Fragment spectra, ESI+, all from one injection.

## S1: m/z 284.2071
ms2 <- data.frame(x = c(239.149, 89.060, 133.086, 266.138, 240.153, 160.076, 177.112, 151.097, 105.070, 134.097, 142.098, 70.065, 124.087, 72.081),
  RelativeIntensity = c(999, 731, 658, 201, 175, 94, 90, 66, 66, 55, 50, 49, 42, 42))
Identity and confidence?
[M+NH4]+ of C12H26O6; best candidate, uncertain: 3,6,9,12,15-Pentaoxaheptadecan-1-ol, CCOCCOCCOCCOCCOCCO. Likely class: Organooxygen compounds. Estimated probability 0.52. tR 63 s.
Peaks:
  m/z 239.149 C10H23O6+ (loss of C2H7N)
  m/z 151.097 C6H15O4+
  m/z 133.086 C6H13O3+
  m/z 105.070 C8H9+
  m/z 89.060 C4H9O2+
Ranked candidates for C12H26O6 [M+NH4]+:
  0.52 3,6,9,12,15-Pentaoxaheptadecan-1-ol, CCOCCOCCOCCOCCOCCO
  0.48 not listed

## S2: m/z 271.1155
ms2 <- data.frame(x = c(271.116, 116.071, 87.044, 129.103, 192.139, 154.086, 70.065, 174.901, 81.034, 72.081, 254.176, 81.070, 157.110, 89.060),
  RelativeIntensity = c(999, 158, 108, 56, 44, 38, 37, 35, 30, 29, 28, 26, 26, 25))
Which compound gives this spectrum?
Tentative formulas, best first: C9H15N6O4+ (score 0.11, explains 65%). Small ions: 154.086 C8H12NO2+, 129.103 C6H13N2O+, 116.071 C5H10NO2+, 89.060 C4H9O2+, 87.044 C4H7O2+, 81.070 C6H9+, 81.034 C5H5O+, 72.081 C4H10N+, 70.065 C4H8N+. Often a marker: 89.060 (polyethylene glycol unit), 70.065 (proline immonium); isomers are possible. tR 64 s.

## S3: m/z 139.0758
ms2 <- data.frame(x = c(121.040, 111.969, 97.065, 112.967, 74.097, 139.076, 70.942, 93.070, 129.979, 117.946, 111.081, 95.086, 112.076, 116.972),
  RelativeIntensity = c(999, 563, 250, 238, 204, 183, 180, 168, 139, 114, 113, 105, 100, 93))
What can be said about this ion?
The ion is C8H11O2+. This scan alone may not settle the call. Much of the strong signal is not assigned to this ion. tR 64 s.

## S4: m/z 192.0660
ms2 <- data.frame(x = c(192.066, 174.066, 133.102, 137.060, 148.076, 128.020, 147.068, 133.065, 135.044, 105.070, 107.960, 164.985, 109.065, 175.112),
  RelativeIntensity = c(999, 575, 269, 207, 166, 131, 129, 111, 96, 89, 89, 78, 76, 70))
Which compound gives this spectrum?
Ion formula probably C10H10NO3+. Possibly formed in the source. tR 66 s.

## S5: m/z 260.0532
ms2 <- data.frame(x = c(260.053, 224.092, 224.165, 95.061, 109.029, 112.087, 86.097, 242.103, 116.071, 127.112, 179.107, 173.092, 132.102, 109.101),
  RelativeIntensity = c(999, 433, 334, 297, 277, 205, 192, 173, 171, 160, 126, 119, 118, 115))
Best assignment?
The ion is C11H11NNaO5+. This ion alone may not settle the call. tR 68 s.

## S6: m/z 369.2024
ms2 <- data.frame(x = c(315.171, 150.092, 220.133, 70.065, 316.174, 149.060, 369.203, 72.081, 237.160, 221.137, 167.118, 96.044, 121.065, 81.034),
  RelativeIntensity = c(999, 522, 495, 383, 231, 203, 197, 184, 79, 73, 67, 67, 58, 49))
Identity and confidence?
Likely formula C18H28N2O6 ([M+H]+, ion C18H29N2O6+). Likely class: Benzene and substituted derivatives. This scan alone may not settle the call. Estimated probability 0.84. tR 69 s.
Peaks:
  m/z 369.203 C18H29N2O6+ precursor
  m/z 315.171 C18H23N2O3+ (loss of 3 H2O)
  m/z 237.160 C13H21N2O2+
  m/z 220.133 C13H18NO2+
  m/z 167.118 C9H15N2O+
  m/z 150.092 C9H12NO+
  m/z 149.060 C9H9O2+
  m/z 121.065 C8H9O+
  m/z 96.044 C5H6NO+
  m/z 81.034 C5H5O+
  m/z 72.081 C4H10N+
  m/z 70.065 C4H8N+
Ranked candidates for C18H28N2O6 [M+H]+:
  0.16 O=C(Cc1ccccc1)NCCCCNCC(=O)C(O)C(O)C(O)CO (in silico)
  0.84 not listed

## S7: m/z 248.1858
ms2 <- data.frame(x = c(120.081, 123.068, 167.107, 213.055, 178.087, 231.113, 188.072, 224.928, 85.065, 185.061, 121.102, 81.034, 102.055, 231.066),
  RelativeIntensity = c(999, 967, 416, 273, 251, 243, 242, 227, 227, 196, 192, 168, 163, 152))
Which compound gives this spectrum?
Ion formula probably C12H26NO4+. This scan alone may not settle the call. Estimated probability 0.81. tR 69 s.
Peaks:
  m/z 167.107 C10H15O2+ (loss of C2H11NO2)
  m/z 121.102 C9H13+
  m/z 85.065 C5H9O+
  m/z 81.034 C5H5O+

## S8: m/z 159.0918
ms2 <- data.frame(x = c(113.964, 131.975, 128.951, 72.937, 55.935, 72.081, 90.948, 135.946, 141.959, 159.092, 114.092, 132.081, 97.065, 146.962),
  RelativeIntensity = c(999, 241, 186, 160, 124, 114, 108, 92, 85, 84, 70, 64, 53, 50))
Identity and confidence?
Ion formula probably C10H11N2+. Much of the strong signal is not assigned to this ion. tR 70 s.

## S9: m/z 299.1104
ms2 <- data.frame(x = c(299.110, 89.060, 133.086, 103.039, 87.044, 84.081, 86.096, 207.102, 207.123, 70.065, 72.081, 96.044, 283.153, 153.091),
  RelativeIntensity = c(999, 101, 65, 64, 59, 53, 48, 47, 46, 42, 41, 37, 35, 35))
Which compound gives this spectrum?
Small ions: 133.086 C6H13O3+, 103.039 C4H7O3+, 89.060 C4H9O2+, 87.044 C4H7O2+, 86.096 C5H12N+, 84.081 C5H10N+, 72.081 C4H10N+, 70.065 C4H8N+. Often a marker: 133.086 (polyethylene glycol unit), 89.060 (polyethylene glycol unit), 86.096 (leucine or isoleucine immonium); isomers are possible. tR 70 s.

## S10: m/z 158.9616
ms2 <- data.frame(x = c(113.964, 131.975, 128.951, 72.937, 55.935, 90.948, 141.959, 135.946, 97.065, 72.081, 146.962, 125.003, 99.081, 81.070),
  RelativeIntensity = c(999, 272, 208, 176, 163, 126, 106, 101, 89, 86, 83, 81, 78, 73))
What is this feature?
Reads as inorganic or metal-containing ion. Estimated probability 0.80. tR 71 s.

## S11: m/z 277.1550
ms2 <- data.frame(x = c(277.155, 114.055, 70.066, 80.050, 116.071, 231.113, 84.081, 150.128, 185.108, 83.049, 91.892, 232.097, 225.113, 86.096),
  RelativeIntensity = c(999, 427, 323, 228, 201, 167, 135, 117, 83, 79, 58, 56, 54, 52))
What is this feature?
[M]+ of C15H21N2O3; best candidate, uncertain: O=C(O)C1CCCN1C(=O)CCCC[n+]1ccccc1. This scan alone may not settle the call. Estimated probability 0.63. tR 71 s.
Peaks:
  m/z 277.155 C15H21N2O3+ precursor
  m/z 232.097 C13H14NO3+ (loss of C2H7N)
  m/z 231.113 C13H15N2O2+ (loss of C2H6O)
  m/z 185.108 C12H13N2+ (loss of C3H8O3)
  m/z 150.128 C10H16N+
  m/z 116.071 C5H10NO2+
  m/z 114.055 C5H8NO2+
  m/z 86.096 C5H12N+
  m/z 84.081 C5H10N+
  m/z 83.049 C5H7O+
  m/z 80.050 C5H6N+
  m/z 70.066 C4H8N+
Ranked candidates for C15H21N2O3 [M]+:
  0.63 O=C(O)C1CCCN1C(=O)CCCC[n+]1ccccc1
  0.37 not listed

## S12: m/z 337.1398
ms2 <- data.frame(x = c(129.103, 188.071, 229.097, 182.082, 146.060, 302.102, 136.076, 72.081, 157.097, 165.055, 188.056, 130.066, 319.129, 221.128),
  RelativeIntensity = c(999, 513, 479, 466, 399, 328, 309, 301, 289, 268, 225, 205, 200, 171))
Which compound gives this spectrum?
Likely formula C16H20N2O6 ([M+H]+, ion C16H21N2O6+). This scan alone may not settle the call. Estimated probability 0.90. tR 71 s.
Peaks:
  m/z 319.129 C16H19N2O5+ (loss of H2O)
  m/z 302.102 C16H16NO5+ (loss of H2O + NH3)
  m/z 229.097 C13H13N2O2+
  m/z 221.128 C12H17N2O2+
  m/z 188.071 C11H10NO2+
  m/z 188.056 C7H10NO5+
  m/z 182.082 C9H12NO3+
  m/z 165.055 C9H9O3+
  m/z 157.097 C7H13N2O2+
  m/z 146.060 C9H8NO+
  m/z 136.076 C8H10NO+
  m/z 130.066 C9H8N+
  m/z 129.103 C6H13N2O+
  m/z 72.081 C4H10N+
Ranked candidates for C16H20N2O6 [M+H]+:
  0.08 NC(Cc1cn(C2OCC(O)C(O)C2O)c2ccccc12)C(=O)O
  0.07 NC(Cc1c(C2OCC(O)C(O)C2O)[nH]c2ccccc12)C(=O)O
  0.05 NC(Cc1cn(C2OC(CO)C(O)C2O)c2ccccc12)C(=O)O (in silico)
  0.05 O=C(O)C1Cc2c([nH]c3ccccc23)C(C(O)C(O)C(O)CO)N1
  0.75 not listed

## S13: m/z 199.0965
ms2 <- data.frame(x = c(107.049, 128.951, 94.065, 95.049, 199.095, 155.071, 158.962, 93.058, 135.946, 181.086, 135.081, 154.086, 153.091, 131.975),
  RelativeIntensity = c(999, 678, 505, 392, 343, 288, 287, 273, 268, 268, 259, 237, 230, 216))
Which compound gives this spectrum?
Likely formula C10H14O4 ([M+H]+, ion C10H15O4+). This scan alone may not settle the call. Estimated probability 0.90. tR 72 s.
Peaks:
  m/z 199.095 C10H15O4+ precursor
  m/z 181.086 C10H13O3+ (loss of H2O)
  m/z 155.071 C8H11O3+ (loss of C2H4O)
  m/z 153.091 C9H13O2+ (loss of CH2O2)
  m/z 135.081 C9H11O+ (loss of CH2O2 + H2O)
  m/z 107.049 C7H7O+ (loss of C3H8O3)
  m/z 95.049 C6H7O+

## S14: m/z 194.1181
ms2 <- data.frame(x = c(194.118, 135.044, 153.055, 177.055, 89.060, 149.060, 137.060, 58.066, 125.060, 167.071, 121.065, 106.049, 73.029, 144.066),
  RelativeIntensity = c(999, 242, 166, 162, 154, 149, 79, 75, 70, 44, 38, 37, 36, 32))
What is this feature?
Likely formula C11H15NO2 ([M+H]+, ion C11H16NO2+). Estimated probability 0.82. tR 72 s.
Peaks:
  m/z 194.118 C11H16NO2+ precursor
  m/z 149.060 C9H9O2+ (loss of C2H7N)
  m/z 137.060 C8H9O2+ (loss of C3H7N)
  m/z 135.044 C8H7O2+ (loss of C3H9N)
  m/z 125.060 C7H9O2+ (loss of C4H7N)
  m/z 121.065 C8H9O+ (loss of C3H7NO)
  m/z 73.029 C3H5O2+
  m/z 58.066 C3H8N+

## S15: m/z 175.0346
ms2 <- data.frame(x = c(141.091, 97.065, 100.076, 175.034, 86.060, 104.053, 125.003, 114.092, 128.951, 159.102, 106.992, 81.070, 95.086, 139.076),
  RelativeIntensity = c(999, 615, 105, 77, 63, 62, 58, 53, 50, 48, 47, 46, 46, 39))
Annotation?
No confident match or formula. tR 72 s.

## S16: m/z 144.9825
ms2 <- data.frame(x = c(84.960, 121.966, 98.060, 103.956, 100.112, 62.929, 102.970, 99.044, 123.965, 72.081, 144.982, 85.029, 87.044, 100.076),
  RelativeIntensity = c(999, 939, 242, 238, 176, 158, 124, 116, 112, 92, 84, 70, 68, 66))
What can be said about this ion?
Reads as inorganic or metal-containing ion. This scan alone may not settle the call. Estimated probability 0.78. tR 73 s.

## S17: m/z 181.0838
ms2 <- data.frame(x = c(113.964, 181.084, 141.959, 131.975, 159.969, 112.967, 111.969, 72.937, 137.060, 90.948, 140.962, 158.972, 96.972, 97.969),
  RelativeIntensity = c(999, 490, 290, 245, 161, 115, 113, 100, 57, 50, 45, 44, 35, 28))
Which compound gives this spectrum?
The ion is C8H14NaO3+. This ion alone may not settle the call. Much of the strong signal is not assigned to this ion. tR 75 s.

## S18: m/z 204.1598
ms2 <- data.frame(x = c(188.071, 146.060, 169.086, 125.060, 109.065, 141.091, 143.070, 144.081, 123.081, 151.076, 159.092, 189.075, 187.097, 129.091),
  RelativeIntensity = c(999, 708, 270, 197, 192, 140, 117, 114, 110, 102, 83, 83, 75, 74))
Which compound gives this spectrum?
The ion is C10H22NO3+. This ion alone may not settle the call. Much of the strong signal is not assigned to this ion. tR 76 s.

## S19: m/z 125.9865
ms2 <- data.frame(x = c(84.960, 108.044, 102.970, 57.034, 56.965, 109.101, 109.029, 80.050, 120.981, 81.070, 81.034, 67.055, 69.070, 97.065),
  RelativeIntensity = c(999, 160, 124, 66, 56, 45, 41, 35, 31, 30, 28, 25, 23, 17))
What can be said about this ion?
Likely calcium adduct ion: CaC3H4NO2+. Estimated probability 0.65. tR 76 s.

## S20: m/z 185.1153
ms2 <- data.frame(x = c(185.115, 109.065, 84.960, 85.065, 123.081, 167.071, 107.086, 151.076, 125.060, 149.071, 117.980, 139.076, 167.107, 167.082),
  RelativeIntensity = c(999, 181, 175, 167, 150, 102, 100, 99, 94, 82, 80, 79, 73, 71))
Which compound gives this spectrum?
The ion is C8H18NaO3+. This ion alone may not settle the call. tR 77 s.

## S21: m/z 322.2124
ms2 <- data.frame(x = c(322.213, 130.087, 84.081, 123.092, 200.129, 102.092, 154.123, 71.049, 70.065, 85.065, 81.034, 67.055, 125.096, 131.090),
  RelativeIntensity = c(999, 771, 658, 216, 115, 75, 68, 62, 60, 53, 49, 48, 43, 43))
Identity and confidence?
Ion formula probably C17H28N3O3+. Estimated probability 0.69. tR 77 s.
Peaks:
  m/z 322.213 C17H28N3O3+ precursor
  m/z 200.129 C10H18NO3+
  m/z 154.123 C9H16NO+
  m/z 130.087 C6H12NO2+
  m/z 123.092 C7H11N2+
  m/z 102.092 C5H12NO+
  m/z 85.065 C5H9O+
  m/z 84.081 C5H10N+
  m/z 81.034 C5H5O+
  m/z 71.049 C4H7O+
  m/z 70.065 C4H8N+
  m/z 67.055 C5H7+

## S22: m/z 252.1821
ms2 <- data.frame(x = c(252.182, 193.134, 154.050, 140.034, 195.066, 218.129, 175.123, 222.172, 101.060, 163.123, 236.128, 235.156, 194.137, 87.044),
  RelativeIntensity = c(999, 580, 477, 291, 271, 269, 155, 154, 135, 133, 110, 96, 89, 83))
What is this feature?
[M+H]+ of C12H21N5O; best candidate, uncertain: Arglecin, CC(C)Cc1ncc(CCCNC(=N)N)[nH]c1=O. tR 77 s.

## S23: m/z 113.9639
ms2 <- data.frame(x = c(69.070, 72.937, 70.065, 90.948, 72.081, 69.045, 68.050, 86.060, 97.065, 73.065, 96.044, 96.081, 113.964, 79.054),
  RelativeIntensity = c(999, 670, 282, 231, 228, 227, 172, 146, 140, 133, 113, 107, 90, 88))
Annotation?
Likely iron adduct ion: FeC2H4NO+. Estimated probability 0.97. tR 77 s.

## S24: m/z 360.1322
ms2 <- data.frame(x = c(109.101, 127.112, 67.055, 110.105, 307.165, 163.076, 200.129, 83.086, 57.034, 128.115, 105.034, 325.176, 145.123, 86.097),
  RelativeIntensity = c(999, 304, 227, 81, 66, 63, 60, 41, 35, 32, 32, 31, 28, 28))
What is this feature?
Likely formula C12H22O9S ([M+NH4]+, ion C12H26NO9S+). This ion alone may not settle the call. Estimated probability 0.72. tR 77 s.
Peaks:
  m/z 200.129 C10H18NO3+
  m/z 163.076 C10H11O2+
  m/z 127.112 C8H15O+
  m/z 109.101 C8H13+
  m/z 83.086 C6H11+
  m/z 67.055 C5H7+

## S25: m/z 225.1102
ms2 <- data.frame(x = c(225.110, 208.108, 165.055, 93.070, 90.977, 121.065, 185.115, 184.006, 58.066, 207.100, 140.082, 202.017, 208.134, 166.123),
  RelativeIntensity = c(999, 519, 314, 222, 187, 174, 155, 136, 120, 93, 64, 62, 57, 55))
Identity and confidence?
Likely formula C10H18O4 ([M+Na]+, ion C10H18NaO4+). Estimated probability 0.79. tR 78 s.
Peaks:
  m/z 225.110 C10H18NaO4+ precursor
  m/z 207.100 C10H16NaO3+ (loss of H2O)
  m/z 121.065 C8H9O+
  m/z 93.070 C7H9+

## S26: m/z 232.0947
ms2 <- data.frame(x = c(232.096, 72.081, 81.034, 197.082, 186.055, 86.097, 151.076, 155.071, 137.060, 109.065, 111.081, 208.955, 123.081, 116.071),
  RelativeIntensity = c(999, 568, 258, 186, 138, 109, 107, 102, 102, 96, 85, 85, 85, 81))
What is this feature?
Likely formula C11H15NO3 ([M+Na]+, ion C11H15NNaO3+). Estimated probability 0.87. tR 79 s.
Peaks:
  m/z 232.096 C11H15NNaO3+ precursor
  m/z 155.071 C8H11O3+ (loss of C3H4NNa)
  m/z 151.076 C9H11O2+ (loss of C2H4NNaO)
  m/z 137.060 C8H9O2+ (loss of C3H6NNaO)
  m/z 123.081 C8H11O+
  m/z 116.071 C5H10NO2+
  m/z 111.081 C7H11O+
  m/z 109.065 C7H9O+
  m/z 86.097 C5H12N+
  m/z 81.034 C5H5O+
  m/z 72.081 C4H10N+
Ranked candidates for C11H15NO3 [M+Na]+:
  0.24 p-Lactophenetide, CCOc1ccc(NC(=O)C(C)O)cc1
  0.04 ethyl 4-acetyl-3,5-dimethyl-1H-pyrrole-2-carboxylate, CCOC(=O)c1[nH]c(C)c(C(C)=O)c1C
  0.04 2-(dimethylamino)ethyl 4-hydroxybenzoate, CN(C)CCOC(=O)c1ccc(O)cc1
  0.68 not listed

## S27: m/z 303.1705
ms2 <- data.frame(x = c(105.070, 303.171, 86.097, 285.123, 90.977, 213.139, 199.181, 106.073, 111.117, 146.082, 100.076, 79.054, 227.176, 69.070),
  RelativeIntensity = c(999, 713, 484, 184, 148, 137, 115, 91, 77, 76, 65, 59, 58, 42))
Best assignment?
Ion formula probably C17H23N2O3+. Estimated probability 0.51. tR 80 s.
Peaks:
  m/z 303.171 C17H23N2O3+ precursor
  m/z 213.139 C14H17N2+ (loss of C3H6O3)
  m/z 146.082 C6H12NO3+
  m/z 111.117 C8H15+
  m/z 105.070 C8H9+
  m/z 100.076 C5H10NO+
  m/z 86.097 C5H12N+
  m/z 79.054 C6H7+
  m/z 69.070 C5H9+

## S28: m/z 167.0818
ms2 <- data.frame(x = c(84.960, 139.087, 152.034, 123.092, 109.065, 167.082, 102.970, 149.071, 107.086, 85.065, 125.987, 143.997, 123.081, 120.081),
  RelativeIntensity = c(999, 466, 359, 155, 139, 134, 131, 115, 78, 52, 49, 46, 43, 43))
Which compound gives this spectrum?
Likely formula C8H10N2O2 ([M+H]+, ion C8H11N2O2+). Much of the strong signal is not assigned to this ion. tR 81 s.

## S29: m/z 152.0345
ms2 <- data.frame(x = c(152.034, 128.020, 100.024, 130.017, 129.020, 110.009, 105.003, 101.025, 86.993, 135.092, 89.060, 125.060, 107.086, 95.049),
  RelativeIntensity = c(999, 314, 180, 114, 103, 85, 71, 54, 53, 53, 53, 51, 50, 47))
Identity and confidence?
Small ions: 89.060 C4H9O2+. Often a marker: 89.060 (polyethylene glycol unit); isomers are possible. tR 81 s.

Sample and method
Source: Homo sapiens
Mass spectrometer: Q Exactive
Study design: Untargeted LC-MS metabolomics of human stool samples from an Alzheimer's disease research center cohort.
Sample metadata: material: stool
Data set: U19 Stanford ADRC Samples
